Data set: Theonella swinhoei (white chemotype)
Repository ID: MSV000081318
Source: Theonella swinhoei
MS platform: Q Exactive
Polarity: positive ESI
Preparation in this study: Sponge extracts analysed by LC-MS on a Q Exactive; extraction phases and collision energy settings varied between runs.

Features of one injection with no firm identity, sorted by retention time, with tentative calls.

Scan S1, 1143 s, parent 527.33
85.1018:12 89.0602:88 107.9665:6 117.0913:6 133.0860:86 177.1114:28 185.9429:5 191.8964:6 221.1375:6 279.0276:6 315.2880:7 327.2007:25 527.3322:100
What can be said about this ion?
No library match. No confident formula. Low-mass fragments fit 117.0913 C6H13O2+, 89.0602 C4H9O2+, 85.1018 C6H13+.

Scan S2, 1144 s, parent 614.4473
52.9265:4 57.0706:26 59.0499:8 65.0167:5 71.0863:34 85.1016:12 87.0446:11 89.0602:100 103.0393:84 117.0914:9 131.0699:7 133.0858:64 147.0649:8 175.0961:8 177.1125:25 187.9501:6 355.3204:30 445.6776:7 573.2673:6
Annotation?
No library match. No confident formula. Low-mass fragments fit 117.0914 C6H13O2+, 103.0393 C4H7O3+, 89.0602 C4H9O2+, 87.0446 C4H7O2+, 85.1016 C6H13+, 71.0863 C5H11+, 59.0499 C3H7O+, 57.0706 C4H9+.

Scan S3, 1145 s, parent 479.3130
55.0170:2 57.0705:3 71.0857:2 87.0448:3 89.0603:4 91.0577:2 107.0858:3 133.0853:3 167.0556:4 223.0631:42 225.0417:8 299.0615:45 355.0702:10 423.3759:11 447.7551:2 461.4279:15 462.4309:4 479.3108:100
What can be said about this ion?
Likely siloxane background ion.

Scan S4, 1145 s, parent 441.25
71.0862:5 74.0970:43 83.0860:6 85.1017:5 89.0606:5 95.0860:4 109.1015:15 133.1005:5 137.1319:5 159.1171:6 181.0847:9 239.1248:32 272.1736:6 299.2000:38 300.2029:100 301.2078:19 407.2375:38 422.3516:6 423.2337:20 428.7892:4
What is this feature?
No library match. No confident formula. Low-mass fragments fit 159.1171 C12H15+, 109.1015 C8H13+, 83.0860 C6H11+, 74.0970 C4H12N+, 71.0862 C5H11+.

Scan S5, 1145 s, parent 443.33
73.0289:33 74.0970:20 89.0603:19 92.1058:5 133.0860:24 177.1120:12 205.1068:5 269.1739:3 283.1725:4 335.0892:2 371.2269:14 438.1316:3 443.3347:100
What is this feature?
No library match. No confident formula. Low-mass fragments fit 89.0603 C4H9O2+, 74.0970 C4H12N+, 73.0289 C3H5O2+.

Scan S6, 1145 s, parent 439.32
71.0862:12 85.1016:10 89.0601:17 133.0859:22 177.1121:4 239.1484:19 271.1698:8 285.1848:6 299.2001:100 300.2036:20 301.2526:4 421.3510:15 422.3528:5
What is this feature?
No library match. No confident formula. Low-mass fragments fit 89.0601 C4H9O2+, 85.1016 C6H13+, 71.0862 C5H11+.

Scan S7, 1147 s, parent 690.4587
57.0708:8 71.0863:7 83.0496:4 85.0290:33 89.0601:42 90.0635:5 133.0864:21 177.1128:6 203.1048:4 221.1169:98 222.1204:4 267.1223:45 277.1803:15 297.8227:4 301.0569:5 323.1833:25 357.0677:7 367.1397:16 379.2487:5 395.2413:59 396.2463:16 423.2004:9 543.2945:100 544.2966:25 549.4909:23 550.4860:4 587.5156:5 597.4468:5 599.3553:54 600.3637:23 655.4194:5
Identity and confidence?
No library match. No confident formula. Low-mass fragments fit 133.0864 C6H13O3+, 89.0601 C4H9O2+, 85.0290 C4H5O2+, 71.0863 C5H11+.

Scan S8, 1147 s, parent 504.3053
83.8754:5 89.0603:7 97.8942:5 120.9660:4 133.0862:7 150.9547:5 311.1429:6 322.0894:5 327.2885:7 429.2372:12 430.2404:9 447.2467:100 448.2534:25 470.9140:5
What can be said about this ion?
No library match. No confident formula. Low-mass fragments fit 133.0862 C6H13O3+, 89.0603 C4H9O2+.

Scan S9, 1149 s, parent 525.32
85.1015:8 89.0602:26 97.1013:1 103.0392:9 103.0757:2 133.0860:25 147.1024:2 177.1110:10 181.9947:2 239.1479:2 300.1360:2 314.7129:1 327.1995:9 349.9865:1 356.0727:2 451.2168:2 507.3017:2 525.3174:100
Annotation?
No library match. No confident formula. Low-mass fragments fit 147.1024 C7H15O3+, 133.0860 C6H13O3+, 103.0757 C5H11O2+, 103.0392 C4H7O3+, 97.1013 C7H13+, 89.0602 C4H9O2+, 85.1015 C6H13+.

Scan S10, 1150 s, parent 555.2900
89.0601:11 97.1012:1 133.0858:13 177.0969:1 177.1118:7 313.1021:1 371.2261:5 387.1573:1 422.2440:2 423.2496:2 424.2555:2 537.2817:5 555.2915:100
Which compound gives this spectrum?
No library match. No confident formula. Low-mass fragments fit 97.1012 C7H13+, 89.0601 C4H9O2+.

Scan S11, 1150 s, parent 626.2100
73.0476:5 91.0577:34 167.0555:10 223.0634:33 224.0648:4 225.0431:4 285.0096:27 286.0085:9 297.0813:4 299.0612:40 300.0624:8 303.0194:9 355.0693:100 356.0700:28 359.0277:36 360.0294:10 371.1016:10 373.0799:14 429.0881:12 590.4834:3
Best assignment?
Likely siloxane background ion.

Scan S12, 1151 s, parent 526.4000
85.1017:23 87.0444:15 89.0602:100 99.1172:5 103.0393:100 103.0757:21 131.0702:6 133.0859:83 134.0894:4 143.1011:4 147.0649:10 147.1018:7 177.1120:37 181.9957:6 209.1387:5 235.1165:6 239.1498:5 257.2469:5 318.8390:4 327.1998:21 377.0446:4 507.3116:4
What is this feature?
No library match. No confident formula. Low-mass fragments fit 147.1018 C7H15O3+, 103.0757 C5H11O2+, 103.0393 C4H7O3+, 89.0602 C4H9O2+, 87.0444 C4H7O2+, 85.1017 C6H13+.

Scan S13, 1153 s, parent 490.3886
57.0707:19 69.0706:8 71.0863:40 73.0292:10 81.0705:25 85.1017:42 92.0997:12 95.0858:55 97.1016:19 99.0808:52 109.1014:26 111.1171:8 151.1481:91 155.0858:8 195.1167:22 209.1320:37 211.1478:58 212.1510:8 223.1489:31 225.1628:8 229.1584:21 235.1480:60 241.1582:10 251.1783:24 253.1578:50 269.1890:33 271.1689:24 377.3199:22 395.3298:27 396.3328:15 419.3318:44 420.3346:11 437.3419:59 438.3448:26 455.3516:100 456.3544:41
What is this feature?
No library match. No confident formula. Low-mass fragments fit 155.0858 C12H11+, 151.1481 C11H19+, 111.1171 C8H15+, 109.1014 C8H13+, 99.0808 C6H11O+, 97.1016 C7H13+, 95.0858 C7H11+, 85.1017 C6H13+, 81.0705 C6H9+, 73.0292 C3H5O2+, 71.0863 C5H11+, 69.0706 C5H9+, 57.0707 C4H9+.

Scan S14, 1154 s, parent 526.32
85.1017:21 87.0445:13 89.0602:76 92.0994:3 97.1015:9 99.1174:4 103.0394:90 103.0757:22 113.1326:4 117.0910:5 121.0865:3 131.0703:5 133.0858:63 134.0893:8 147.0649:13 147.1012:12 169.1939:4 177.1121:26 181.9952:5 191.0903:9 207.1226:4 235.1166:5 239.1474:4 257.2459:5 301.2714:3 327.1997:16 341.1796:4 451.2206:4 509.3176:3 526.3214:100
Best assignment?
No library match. No confident formula. Low-mass fragments fit 117.0910 C6H13O2+, 103.0757 C5H11O2+, 103.0394 C4H7O3+, 97.1015 C7H13+, 89.0602 C4H9O2+, 87.0445 C4H7O2+, 85.1017 C6H13+.

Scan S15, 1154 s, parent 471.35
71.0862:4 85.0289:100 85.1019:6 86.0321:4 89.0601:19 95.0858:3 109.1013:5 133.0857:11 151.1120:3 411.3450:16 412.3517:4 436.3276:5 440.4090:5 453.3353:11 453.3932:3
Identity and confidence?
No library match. No confident formula. Low-mass fragments fit 89.0601 C4H9O2+, 85.1019 C6H13+, 85.0289 C4H5O2+.

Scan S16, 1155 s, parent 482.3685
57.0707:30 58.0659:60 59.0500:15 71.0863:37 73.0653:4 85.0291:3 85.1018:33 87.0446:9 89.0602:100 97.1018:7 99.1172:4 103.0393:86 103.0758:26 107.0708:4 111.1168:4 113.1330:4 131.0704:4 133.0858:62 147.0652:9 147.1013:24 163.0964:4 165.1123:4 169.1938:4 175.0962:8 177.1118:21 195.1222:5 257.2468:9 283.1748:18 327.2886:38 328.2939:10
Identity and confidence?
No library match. No confident formula. Low-mass fragments fit 103.0758 C5H11O2+, 103.0393 C4H7O3+, 97.1018 C7H13+, 89.0602 C4H9O2+, 87.0446 C4H7O2+, 85.1018 C6H13+, 71.0863 C5H11+, 59.0500 C3H7O+, 58.0659 C3H8N+, 57.0707 C4H9+.
